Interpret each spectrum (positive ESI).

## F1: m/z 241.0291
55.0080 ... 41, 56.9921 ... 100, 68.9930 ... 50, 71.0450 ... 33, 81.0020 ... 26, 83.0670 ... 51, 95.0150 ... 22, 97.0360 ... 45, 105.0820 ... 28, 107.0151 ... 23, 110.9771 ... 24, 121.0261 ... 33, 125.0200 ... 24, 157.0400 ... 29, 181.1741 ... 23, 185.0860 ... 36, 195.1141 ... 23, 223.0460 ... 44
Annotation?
Not annotated. Retention time: 39.7 min.

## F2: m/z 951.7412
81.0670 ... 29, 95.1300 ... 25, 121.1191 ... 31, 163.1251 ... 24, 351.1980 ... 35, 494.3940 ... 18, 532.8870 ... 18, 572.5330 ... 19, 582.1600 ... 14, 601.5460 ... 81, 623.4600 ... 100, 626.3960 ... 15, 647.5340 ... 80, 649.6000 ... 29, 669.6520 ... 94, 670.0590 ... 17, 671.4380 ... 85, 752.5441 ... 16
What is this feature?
The ion is C61H100NaO6+. This ion alone may not settle the call. Retention time: 39.7 min.

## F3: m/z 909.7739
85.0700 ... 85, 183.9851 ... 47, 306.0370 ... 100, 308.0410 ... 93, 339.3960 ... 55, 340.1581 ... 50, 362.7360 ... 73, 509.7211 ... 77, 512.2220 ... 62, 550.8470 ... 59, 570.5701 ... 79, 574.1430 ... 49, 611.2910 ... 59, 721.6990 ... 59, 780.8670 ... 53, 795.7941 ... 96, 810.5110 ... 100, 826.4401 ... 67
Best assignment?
Ion formula probably C58H102NO6+. What was isolated is the M+1 isotope of that ion. Retention time: 39.6 min.

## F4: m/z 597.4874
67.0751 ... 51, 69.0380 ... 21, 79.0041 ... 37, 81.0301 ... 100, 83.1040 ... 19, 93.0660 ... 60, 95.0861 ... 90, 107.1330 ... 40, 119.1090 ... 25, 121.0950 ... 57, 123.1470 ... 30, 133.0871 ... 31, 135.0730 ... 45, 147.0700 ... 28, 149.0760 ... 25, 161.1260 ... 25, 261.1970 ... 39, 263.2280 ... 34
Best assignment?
No annotation. Retention time: 39.5 min.

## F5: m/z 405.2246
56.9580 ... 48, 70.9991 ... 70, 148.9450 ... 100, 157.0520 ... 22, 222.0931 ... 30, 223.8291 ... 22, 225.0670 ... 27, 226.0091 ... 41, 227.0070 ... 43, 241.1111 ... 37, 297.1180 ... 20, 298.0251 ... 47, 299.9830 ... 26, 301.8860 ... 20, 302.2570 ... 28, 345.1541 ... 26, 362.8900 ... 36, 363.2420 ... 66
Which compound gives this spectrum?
Ion formula probably C21H34NaO6+. This ion alone may not settle the call. Much of the strong signal is not assigned to this ion. Retention time: 39.7 min.

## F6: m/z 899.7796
81.0840 ... 31, 82.0731 ... 11, 95.0390 ... 23, 96.0150 ... 12, 109.0370 ... 15, 123.1080 ... 13, 135.0940 ... 14, 263.2660 ... 11, 264.1730 ... 12 = C19H22N+, 598.5391 ... 32 = C36H72NO5+, 599.5880 ... 44, 600.5330 ... 85 = C39H70NO3+, 601.5900 ... 74 = C41H77O2+, 602.0100 ... 11, 602.5330 ... 100 = C35H72NO6+, 603.5051 ... 65, 604.4951 ... 42, 899.7910 ... 58
Best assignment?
Ion formula probably C56H103N2O6+. This ion alone may not settle the call. Retention time: 39.6 min.

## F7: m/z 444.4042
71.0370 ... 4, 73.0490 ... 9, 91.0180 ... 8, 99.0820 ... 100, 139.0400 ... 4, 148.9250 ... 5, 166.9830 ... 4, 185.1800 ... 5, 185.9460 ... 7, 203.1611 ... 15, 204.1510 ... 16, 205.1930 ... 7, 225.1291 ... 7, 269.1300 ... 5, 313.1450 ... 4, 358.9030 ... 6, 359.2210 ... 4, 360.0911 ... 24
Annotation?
The ion is C26H54NO4+. This scan alone may not settle the call. Much of the strong signal is not assigned to this ion. Retention time: 39.5 min.

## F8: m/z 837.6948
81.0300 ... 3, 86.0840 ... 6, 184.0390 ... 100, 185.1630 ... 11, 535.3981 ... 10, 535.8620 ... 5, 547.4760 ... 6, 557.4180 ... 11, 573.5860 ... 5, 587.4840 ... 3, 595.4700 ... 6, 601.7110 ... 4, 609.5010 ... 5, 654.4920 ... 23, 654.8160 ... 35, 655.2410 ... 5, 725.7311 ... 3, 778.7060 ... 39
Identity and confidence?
Ion formula probably C52H94NaO6+. This ion alone may not settle the call. Retention time: 39.8 min.

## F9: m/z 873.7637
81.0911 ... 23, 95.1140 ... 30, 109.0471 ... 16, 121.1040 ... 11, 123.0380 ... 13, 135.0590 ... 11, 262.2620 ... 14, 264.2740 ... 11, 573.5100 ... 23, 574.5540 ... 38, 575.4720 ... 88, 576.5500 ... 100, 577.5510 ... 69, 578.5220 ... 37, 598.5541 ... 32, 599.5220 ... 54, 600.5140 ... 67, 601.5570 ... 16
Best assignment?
Ion formula probably C54H101N2O6+. This ion alone may not settle the call. Retention time: 39.5 min.

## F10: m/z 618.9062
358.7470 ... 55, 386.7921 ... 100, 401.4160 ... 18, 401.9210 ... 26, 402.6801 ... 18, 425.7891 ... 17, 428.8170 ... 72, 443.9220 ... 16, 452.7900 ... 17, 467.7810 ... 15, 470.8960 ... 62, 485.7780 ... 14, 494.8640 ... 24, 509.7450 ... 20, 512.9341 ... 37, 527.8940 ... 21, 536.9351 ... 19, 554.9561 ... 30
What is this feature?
Likely inorganic or metal-containing ion. Retention time: 39.6 min.

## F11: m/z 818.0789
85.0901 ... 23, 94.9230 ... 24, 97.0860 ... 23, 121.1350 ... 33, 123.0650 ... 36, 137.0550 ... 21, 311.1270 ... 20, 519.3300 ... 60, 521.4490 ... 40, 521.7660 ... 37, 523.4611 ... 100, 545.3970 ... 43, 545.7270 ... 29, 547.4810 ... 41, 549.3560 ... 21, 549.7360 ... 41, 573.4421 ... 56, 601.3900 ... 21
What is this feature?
Unassigned. Retention time: 39.7 min.

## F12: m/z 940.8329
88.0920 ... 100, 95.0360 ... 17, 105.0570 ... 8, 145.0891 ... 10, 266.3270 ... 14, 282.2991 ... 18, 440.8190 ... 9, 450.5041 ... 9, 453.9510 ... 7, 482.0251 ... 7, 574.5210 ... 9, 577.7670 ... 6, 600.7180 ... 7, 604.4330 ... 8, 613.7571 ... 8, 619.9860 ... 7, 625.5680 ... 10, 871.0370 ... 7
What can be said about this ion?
Ion formula probably C60H110NO6+. Much of the strong signal is not assigned to this ion. Retention time: 39.6 min.

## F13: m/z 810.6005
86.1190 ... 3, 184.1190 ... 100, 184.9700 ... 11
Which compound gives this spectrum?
Ion formula probably C46H85NO8P+. Much of the strong signal is not assigned to this ion. Retention time: 39.8 min.

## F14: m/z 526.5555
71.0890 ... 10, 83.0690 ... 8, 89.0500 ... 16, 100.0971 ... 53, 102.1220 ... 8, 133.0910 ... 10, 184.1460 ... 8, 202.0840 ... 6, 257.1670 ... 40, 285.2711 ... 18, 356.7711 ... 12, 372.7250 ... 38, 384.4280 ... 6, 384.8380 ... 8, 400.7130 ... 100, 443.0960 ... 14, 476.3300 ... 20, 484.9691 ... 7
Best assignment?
Ion formula probably C34H72NO2+. Much of the strong signal is not assigned to this ion. Retention time: 39.7 min.

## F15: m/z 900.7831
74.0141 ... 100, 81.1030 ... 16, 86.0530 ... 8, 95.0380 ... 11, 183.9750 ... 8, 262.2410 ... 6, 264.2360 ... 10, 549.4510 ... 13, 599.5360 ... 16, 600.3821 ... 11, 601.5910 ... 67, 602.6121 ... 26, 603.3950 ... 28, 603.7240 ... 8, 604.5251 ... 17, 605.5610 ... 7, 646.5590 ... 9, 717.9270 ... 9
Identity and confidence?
Not annotated. Retention time: 39.6 min.

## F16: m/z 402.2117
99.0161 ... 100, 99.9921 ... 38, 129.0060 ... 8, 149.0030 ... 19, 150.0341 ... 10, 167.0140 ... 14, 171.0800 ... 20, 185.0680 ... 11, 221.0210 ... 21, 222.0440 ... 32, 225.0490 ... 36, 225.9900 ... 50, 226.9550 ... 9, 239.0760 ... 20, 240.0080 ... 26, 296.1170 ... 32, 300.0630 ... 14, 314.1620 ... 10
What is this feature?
Likely siloxane background ion. This scan alone may not settle the call. Retention time: 39.5 min.

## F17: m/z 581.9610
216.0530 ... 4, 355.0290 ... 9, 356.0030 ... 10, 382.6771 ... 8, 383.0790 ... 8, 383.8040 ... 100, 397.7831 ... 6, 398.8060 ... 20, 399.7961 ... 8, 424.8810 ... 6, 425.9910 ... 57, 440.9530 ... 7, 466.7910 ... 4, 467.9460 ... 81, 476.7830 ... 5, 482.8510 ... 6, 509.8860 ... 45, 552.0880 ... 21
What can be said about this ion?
Likely inorganic or metal-containing ion. Retention time: 39.6 min.

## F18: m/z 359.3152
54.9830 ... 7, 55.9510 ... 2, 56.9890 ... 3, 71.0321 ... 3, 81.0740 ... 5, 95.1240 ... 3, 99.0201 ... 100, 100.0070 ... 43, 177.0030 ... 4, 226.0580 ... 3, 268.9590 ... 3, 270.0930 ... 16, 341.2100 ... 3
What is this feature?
Ion formula probably C21H43O4+. This scan alone may not settle the call. Much of the strong signal is not assigned to this ion. Retention time: 39.8 min.

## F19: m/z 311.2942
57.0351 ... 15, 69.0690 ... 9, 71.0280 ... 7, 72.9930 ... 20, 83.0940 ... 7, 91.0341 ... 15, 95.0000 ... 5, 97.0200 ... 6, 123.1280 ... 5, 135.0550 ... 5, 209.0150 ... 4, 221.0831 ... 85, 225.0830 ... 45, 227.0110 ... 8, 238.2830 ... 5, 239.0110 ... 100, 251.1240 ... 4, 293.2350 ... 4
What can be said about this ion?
Ion formula probably C20H39O2+. Much of the strong signal is not assigned to this ion. Retention time: 39.6 min.

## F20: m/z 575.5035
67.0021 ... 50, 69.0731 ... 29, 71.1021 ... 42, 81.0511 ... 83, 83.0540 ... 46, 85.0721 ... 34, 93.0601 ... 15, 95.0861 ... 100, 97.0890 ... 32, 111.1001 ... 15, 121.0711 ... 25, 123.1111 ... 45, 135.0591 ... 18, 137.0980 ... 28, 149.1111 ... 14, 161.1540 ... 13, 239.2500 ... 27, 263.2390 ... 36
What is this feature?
Ion formula probably C37H67O4+. Retention time: 39.8 min.

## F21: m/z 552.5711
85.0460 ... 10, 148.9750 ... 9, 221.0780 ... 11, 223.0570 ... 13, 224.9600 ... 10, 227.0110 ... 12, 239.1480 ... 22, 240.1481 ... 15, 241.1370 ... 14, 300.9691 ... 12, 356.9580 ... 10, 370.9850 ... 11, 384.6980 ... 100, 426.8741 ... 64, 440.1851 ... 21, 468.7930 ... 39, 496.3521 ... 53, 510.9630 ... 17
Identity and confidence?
Ion formula probably C36H74NO2+. Much of the strong signal is not assigned to this ion. Retention time: 39.7 min.

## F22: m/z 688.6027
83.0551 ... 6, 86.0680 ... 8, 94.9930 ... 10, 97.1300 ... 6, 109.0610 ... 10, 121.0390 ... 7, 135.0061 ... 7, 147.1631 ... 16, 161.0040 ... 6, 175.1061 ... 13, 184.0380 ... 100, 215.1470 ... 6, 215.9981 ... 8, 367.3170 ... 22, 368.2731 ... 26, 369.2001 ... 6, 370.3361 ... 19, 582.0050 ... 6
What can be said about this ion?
Ion formula probably C45H79NNaO2+. This ion alone may not settle the call. Retention time: 39.7 min.

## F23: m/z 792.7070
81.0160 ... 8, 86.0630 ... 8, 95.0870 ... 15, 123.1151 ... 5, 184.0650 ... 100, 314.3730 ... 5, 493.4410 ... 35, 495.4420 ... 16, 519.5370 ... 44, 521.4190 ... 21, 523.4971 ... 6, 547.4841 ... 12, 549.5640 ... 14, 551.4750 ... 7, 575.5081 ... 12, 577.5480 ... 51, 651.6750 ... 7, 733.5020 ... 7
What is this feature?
Ion formula probably C49H94NO6+. Retention time: 39.5 min.

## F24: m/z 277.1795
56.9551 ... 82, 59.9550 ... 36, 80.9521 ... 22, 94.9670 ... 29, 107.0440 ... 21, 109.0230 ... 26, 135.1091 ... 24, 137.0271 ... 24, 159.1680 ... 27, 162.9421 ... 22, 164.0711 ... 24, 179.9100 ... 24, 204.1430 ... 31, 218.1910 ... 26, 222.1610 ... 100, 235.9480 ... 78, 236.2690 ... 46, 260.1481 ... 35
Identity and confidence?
Ion formula probably C17H25O3+. Much of the strong signal is not assigned to this ion. Retention time: 39.6 min.

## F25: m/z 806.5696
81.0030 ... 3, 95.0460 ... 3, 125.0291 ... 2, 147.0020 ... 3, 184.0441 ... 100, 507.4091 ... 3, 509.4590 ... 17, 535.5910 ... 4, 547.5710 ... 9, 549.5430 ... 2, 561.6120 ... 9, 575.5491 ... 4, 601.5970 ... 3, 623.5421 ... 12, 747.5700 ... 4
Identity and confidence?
Ion formula probably C46H81NO8P+. Retention time: 39.7 min.

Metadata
Species: Homo sapiens
MS platform: Orbitrap Eclipse
Method: MS/MS in quadrupole linear ion trap
Material: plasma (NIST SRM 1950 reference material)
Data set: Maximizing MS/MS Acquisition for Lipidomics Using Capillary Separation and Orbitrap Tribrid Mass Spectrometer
Keywords: lipidomics, nanoLC, tribrid instrument
